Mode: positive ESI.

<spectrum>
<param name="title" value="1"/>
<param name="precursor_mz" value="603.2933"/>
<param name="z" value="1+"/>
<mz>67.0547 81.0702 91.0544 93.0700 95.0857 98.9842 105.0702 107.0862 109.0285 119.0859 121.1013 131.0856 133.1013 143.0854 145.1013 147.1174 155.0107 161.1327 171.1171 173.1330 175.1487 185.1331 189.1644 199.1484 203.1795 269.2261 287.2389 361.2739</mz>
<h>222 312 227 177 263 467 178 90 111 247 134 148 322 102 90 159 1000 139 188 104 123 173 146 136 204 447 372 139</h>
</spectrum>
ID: Tentative composition C29H48O11P+. Retention time: 11.6 min.
Assigned peaks: 67.0547: C5H7+; 81.0702: C6H9+; 91.0544: C7H7+; 93.0700: C7H9+; 95.0857: C7H11+; 98.9842: H4O4P+; 105.0702: C8H9+; 107.0862: C8H11+; 109.0285: C6H5O2+; 119.0859: C9H11+; 131.0856: C10H11+; 133.1013: C10H13+; 143.0854: C11H11+; 145.1013: C11H13+; 147.1174: C11H15+; 155.0107: C3H8O5P+; 161.1327: C12H17+; 171.1171: C13H15+; 173.1330: C13H17+; 175.1487: C13H19+; 185.1331: C14H17+; 189.1644: C14H21+; 199.1484: C15H19+; 203.1795: C15H23+; 269.2261: C20H29+; 361.2739: C23H37O3+

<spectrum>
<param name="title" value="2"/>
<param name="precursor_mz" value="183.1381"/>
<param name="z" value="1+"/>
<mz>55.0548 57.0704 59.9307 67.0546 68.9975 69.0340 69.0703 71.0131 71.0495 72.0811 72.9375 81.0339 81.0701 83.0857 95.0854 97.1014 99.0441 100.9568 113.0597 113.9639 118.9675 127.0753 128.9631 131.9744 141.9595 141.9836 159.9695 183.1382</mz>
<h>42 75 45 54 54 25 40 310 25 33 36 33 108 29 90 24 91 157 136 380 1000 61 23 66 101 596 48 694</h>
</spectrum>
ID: Tentative composition C11H19O2+. Much of the strong signal is not assigned to this ion. Retention time: 11.4 min.

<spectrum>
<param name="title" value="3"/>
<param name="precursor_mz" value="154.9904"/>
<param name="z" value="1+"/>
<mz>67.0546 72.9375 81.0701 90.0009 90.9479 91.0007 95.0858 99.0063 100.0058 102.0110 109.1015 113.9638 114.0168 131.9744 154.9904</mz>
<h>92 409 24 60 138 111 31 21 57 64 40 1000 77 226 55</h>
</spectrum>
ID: Likely inorganic or metal-containing ion. Retention time: 11.2 min.

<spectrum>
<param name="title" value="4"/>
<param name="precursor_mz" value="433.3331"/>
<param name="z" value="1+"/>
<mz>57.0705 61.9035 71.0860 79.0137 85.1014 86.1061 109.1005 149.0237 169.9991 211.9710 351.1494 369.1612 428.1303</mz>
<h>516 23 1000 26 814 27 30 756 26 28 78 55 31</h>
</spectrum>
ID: Likely formula C27H44O4 ([M+H]+, ion C27H45O4+). Class: Benzene and substituted derivatives. Retention time: 11.3 min.
Assigned peaks: 57.0705: C4H9+; 71.0860: C5H11+; 85.1014: C6H13+; 149.0237: C8H5O3+
Candidates for C27H44O4 [M+H]+, with the chance of each: 0.14 CC(C)CCCCCCCOC(=O)c1ccccc1C(=O)OCCCCCCC(C)C; 0.09 2-O-decyl 1-O-nonyl benzene-1,2-dicarboxylate, CCCCCCCCCCOC(=O)c1ccccc1C(=O)OCCCCCCCCC; 0.77 none of these

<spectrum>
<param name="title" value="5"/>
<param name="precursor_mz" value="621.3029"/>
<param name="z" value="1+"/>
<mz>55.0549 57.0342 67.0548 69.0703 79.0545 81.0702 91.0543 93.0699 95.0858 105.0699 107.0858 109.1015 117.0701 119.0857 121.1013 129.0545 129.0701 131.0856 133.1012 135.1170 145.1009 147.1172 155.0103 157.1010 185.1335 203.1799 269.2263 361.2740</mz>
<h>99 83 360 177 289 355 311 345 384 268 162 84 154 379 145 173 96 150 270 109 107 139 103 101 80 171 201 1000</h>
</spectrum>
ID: A weak lead: LPI 20:4, C29H49O12P, [M+H]+. Retention time: 11.2 min.
Assigned peaks: 55.0549: C4H7+; 57.0342: C3H5O+; 67.0548: C5H7+; 69.0703: C5H9+; 79.0545: C6H7+; 81.0702: C6H9+; 91.0543: C7H7+; 93.0699: C7H9+; 95.0858: C7H11+; 105.0699: C8H9+; 107.0858: C8H11+; 109.1015: C8H13+; 117.0701: C9H9+; 119.0857: C9H11+; 129.0545: C6H9O3+; 129.0701: C10H9+; 131.0856: C10H11+; 133.1012: C10H13+; 135.1170: C10H15+; 145.1009: C11H13+; 147.1172: C11H15+; 155.0103: C3H8O5P+; 157.1010: C12H13+; 185.1335: C14H17+; 203.1799: C15H23+; 269.2263: C20H29+; 361.2740: C23H37O3+

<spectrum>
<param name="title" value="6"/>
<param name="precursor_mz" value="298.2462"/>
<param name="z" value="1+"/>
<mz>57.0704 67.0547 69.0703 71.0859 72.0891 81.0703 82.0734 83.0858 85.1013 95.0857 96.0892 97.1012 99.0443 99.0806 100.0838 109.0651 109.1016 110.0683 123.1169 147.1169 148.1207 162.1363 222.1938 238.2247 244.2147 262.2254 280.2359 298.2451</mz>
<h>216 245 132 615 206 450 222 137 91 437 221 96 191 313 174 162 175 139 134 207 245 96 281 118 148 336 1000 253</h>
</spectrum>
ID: The ion is C18H33O3+. The selected precursor is its M+1 isotope peak. Retention time: 11.3 min.

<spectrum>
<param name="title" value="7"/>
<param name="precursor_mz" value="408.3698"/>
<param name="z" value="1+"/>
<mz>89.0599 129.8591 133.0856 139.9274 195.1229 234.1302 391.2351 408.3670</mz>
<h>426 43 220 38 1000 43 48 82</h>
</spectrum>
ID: Likely formula C22H46O5 ([M+NH4]+, ion C22H50NO5+). Class: Organooxygen compounds. Retention time: 11.5 min.
Assigned peaks: 195.1229: C8H19O5+; 408.3670: C22H50NO5+ (precursor)
Candidates for C22H46O5 [M+NH4]+, with the chance of each: 0.30 2-[2-[2-(2-tetradecoxyethoxy)ethoxy]ethoxy]ethanol, CCCCCCCCCCCCCCOCCOCCOCCOCCO; 0.03 CCCCCCCCCCCCC(C)OCCOCCOCCOCCO (in silico); 0.67 none of these

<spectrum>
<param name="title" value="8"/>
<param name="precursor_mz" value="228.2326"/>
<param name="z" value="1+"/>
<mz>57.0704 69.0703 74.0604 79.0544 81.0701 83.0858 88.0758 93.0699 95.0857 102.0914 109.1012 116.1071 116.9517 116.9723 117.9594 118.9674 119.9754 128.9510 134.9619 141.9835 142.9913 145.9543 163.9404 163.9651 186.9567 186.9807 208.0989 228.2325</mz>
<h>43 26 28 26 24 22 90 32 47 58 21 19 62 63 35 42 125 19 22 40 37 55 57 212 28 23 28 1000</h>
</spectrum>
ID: The ion is C14H30NO+. Retention time: 11.4 min.

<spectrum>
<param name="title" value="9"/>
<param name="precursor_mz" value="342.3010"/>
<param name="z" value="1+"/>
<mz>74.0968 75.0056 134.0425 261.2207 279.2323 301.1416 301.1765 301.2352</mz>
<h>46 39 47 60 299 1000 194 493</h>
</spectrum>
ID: Tentative composition C20H40NO3+. A better scan would help confirm this. Much of the strong signal is not assigned to this ion. Retention time: 11.3 min.

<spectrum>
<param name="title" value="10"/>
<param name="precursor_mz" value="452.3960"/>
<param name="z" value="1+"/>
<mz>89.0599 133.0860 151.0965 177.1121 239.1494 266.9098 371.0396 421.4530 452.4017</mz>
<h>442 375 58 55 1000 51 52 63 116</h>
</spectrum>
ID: Likely CCCCCCCCCCCCCCOCCOCCOCCOCCOCCO or a close isomer (C24H50O6, [M+NH4]+). Class: Organooxygen compounds. Retention time: 11.5 min.
Assigned peaks: 151.0965: C6H15O4+; 239.1494: C10H23O6+
Candidates for C24H50O6 [M+NH4]+, with the chance of each: 0.74 CCCCCCCCCCCCCCOCCOCCOCCOCCOCCO; 0.26 none of these

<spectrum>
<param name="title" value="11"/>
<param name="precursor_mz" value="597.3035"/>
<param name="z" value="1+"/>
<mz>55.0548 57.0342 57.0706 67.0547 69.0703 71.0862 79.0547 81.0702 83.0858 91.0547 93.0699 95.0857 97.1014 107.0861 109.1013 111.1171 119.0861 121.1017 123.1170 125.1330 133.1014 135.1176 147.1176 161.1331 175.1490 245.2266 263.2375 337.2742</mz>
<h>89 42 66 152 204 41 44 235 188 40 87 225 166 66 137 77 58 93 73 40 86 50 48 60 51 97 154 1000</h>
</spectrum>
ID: Likely the lipid LPI 18:2 (C27H49O12P, [M+H]+). Retention time: 11.2 min.
Assigned peaks: 55.0548: C4H7+; 57.0342: C3H5O+; 57.0706: C4H9+; 67.0547: C5H7+; 69.0703: C5H9+; 71.0862: C5H11+; 79.0547: C6H7+; 81.0702: C6H9+; 83.0858: C6H11+; 93.0699: C7H9+; 95.0857: C7H11+; 97.1014: C7H13+; 107.0861: C8H11+; 109.1013: C8H13+; 111.1171: C8H15+; 119.0861: C9H11+; 123.1170: C9H15+; 133.1014: C10H13+; 135.1176: C10H15+; 147.1176: C11H15+; 161.1331: C12H17+; 175.1490: C13H19+; 245.2266: C18H29+; 263.2375: C18H31O+; 337.2742: C21H37O3+

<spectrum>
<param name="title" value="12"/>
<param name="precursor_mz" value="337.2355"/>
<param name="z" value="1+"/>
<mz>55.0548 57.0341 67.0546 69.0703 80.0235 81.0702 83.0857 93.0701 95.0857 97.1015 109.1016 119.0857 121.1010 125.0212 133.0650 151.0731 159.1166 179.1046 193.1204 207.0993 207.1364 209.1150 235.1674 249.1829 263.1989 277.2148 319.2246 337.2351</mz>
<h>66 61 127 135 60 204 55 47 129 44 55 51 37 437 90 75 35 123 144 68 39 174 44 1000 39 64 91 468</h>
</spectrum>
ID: Tentative composition C18H34NaO4+. A better scan would help confirm this. Retention time: 11.2 min.
Assigned peaks: 55.0548: C4H7+; 57.0341: C3H5O+; 67.0546: C5H7+; 69.0703: C5H9+; 81.0702: C6H9+; 83.0857: C6H11+; 93.0701: C7H9+; 95.0857: C7H11+; 97.1015: C7H13+; 109.1016: C8H13+; 119.0857: C9H11+; 125.0212: C4H6NaO3+; 133.0650: C9H9O+; 151.0731: C7H12NaO2+; 179.1046: C9H16NaO2+; 193.1204: C10H18NaO2+; 207.0993: C10H16NaO3+; 209.1150: C10H18NaO3+; 235.1674: C13H24NaO2+; 249.1829: C14H26NaO2+ (loss of C4H8O2); 277.2148: C16H30NaO2+ (loss of C2H4O2); 319.2246: C18H32NaO3+ (loss of H2O); 337.2351: C18H34NaO4+ (precursor)

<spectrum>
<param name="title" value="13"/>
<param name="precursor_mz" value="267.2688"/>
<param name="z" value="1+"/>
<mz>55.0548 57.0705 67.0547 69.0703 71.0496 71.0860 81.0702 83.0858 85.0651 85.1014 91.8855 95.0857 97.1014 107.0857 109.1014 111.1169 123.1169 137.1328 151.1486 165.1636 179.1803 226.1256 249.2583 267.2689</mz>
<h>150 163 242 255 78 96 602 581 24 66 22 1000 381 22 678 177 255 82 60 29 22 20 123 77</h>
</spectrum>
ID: A weak lead: FOH 18:2, C18H34O, [M+H]+. Retention time: 11.7 min.
Assigned peaks: 55.0548: C4H7+; 57.0705: C4H9+; 67.0547: C5H7+; 69.0703: C5H9+; 71.0496: C4H7O+; 71.0860: C5H11+; 81.0702: C6H9+; 83.0858: C6H11+; 85.1014: C6H13+; 95.0857: C7H11+; 97.1014: C7H13+; 109.1014: C8H13+; 111.1169: C8H15+; 123.1169: C9H15+; 137.1328: C10H17+; 151.1486: C11H19+; 249.2583: C18H33+ (loss of H2O); 267.2689: C18H35O+ (precursor)

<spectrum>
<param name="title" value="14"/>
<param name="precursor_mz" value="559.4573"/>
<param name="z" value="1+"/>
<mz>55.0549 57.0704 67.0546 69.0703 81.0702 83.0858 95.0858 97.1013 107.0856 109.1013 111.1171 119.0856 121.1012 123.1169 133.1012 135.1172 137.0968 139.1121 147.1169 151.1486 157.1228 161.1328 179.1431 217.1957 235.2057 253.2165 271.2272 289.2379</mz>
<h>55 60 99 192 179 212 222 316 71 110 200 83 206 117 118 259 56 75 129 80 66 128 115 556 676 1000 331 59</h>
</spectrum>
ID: Tentative formulas, best first: C32H63O7+ 0.89. The first would be C32H62O7 as [M+H]+. Under C32H63O7+: peaks explained: 289.2379 C16H33O4+, 271.2272 C16H31O3+, 253.2165 C16H29O2+, 235.2057 C16H27O+, 217.1957 C16H25+, 179.1431 C12H19O+, 161.1328 C12H17+, 157.1228 C9H17O2+, 151.1486 C11H19+, 147.1169 C11H15+, 139.1121 C9H15O+, 137.0968 C9H13O+, 135.1172 C10H15+, 133.1012 C10H13+, 123.1169 C9H15+, 119.0856 C9H11+, 111.1171 C8H15+, 109.1013 C8H13+, 107.0856 C8H11+, 97.1013 C7H13+, 95.0858 C7H11+, 83.0858 C6H11+, 81.0702 C6H9+, 69.0703 C5H9+, 67.0546 C5H7+, 57.0704 C4H9+, 55.0549 C4H7+. Retention time: 11.2 min.

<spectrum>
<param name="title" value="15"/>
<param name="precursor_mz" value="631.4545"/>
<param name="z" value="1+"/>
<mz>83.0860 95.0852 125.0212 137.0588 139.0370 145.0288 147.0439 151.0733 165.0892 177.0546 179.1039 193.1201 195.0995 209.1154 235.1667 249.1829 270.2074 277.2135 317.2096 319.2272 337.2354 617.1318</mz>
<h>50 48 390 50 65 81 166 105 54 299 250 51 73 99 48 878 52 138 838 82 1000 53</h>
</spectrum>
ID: Tentative formulas, best first: C36H64NaO7+ 0.16. By mass alone: 83.0860 C6H11+. Retention time: 11.2 min.

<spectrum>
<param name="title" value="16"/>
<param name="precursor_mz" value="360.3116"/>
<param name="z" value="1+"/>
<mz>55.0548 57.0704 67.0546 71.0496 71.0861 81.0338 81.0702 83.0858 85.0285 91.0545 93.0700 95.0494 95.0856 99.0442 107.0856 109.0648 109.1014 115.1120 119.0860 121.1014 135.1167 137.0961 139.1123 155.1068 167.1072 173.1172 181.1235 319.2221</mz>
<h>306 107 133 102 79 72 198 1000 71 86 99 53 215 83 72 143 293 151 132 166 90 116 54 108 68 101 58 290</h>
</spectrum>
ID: Tentative composition C20H42NO4+. This ion alone may not settle the call. Retention time: 11.3 min.
Assigned peaks: 55.0548: C4H7+; 57.0704: C4H9+; 67.0546: C5H7+; 71.0496: C4H7O+; 71.0861: C5H11+; 81.0338: C5H5O+; 81.0702: C6H9+; 83.0858: C6H11+; 85.0285: C4H5O2+; 91.0545: C7H7+; 93.0700: C7H9+; 95.0494: C6H7O+; 95.0856: C7H11+; 99.0442: C5H7O2+; 107.0856: C8H11+; 109.0648: C7H9O+; 109.1014: C8H13+; 115.1120: C7H15O+; 119.0860: C9H11+; 135.1167: C10H15+; 137.0961: C9H13O+; 139.1123: C9H15O+; 155.1068: C9H15O2+; 167.1072: C10H15O2+; 173.1172: C9H17O3+; 181.1235: C11H17O2+

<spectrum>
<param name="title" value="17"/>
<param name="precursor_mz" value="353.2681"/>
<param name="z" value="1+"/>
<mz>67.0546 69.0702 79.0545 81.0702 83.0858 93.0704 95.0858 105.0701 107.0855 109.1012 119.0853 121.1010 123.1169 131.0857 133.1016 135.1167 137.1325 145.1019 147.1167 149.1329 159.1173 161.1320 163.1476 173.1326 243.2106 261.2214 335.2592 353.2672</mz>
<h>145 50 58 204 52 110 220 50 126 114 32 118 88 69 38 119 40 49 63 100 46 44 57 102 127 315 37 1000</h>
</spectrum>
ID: A weak lead: MG 18:3, C21H36O4, [M+H]+. Retention time: 11.4 min.
Assigned peaks: 67.0546: C5H7+; 69.0702: C5H9+; 79.0545: C6H7+; 81.0702: C6H9+; 83.0858: C6H11+; 93.0704: C7H9+; 95.0858: C7H11+; 105.0701: C8H9+; 107.0855: C8H11+; 109.1012: C8H13+; 119.0853: C9H11+; 123.1169: C9H15+; 131.0857: C10H11+; 133.1016: C10H13+; 135.1167: C10H15+; 137.1325: C10H17+; 145.1019: C11H13+; 147.1167: C11H15+; 149.1329: C11H17+; 159.1173: C12H15+; 161.1320: C12H17+; 163.1476: C12H19+; 173.1326: C13H17+; 243.2106: C18H27+; 261.2214: C18H29O+ (loss of C3H8O3); 335.2592: C21H35O3+ (loss of H2O); 353.2672: C21H37O4+ (precursor)

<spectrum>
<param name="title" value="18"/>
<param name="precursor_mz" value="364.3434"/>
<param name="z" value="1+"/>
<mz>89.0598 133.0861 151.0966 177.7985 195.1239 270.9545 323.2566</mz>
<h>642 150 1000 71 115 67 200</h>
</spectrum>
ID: Likely formula C20H42O4 ([M+NH4]+, ion C20H46NO4+). Class: Organooxygen compounds. Retention time: 11.5 min.
Assigned peaks: 151.0966: C6H15O4+
Candidates for C20H42O4 [M+NH4]+, with the chance of each: 0.51 2-[2-(2-tetradecoxyethoxy)ethoxy]ethanol, CCCCCCCCCCCCCCOCCOCCOCCO; 0.05 2-[2-(2-tetradecan-2-yloxyethoxy)ethoxy]ethanol, CCCCCCCCCCCCC(C)OCCOCCOCCO; 0.44 none of these

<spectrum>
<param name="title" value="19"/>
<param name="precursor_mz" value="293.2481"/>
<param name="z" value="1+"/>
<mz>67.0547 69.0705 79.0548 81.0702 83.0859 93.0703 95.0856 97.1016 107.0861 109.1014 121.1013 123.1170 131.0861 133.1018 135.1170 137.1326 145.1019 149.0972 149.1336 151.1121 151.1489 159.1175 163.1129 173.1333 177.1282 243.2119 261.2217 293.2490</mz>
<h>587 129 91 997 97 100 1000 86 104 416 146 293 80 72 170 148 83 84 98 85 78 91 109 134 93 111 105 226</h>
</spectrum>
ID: A weak lead: FA 18:3 methyl ester, C19H32O2, [M+H]+. Retention time: 11.6 min.
Assigned peaks: 67.0547: C5H7+; 69.0705: C5H9+; 79.0548: C6H7+; 81.0702: C6H9+; 83.0859: C6H11+; 93.0703: C7H9+; 95.0856: C7H11+; 97.1016: C7H13+; 107.0861: C8H11+; 109.1014: C8H13+; 123.1170: C9H15+; 131.0861: C10H11+; 133.1018: C10H13+; 135.1170: C10H15+; 137.1326: C10H17+; 145.1019: C11H13+; 149.0972: C10H13O+; 149.1336: C11H17+; 151.1121: C10H15O+; 151.1489: C11H19+; 159.1175: C12H15+; 163.1129: C11H15O+; 177.1282: C12H17O+; 243.2119: C18H27+ (loss of CH6O2); 261.2217: C18H29O+ (loss of CH4O); 293.2490: C19H33O2+ (precursor)

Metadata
Mass spectrometer: Q Exactive
Extract: methanol-water 1:1
Method: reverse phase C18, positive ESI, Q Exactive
Material: Pickles
Study: Burger ingredients common human diet
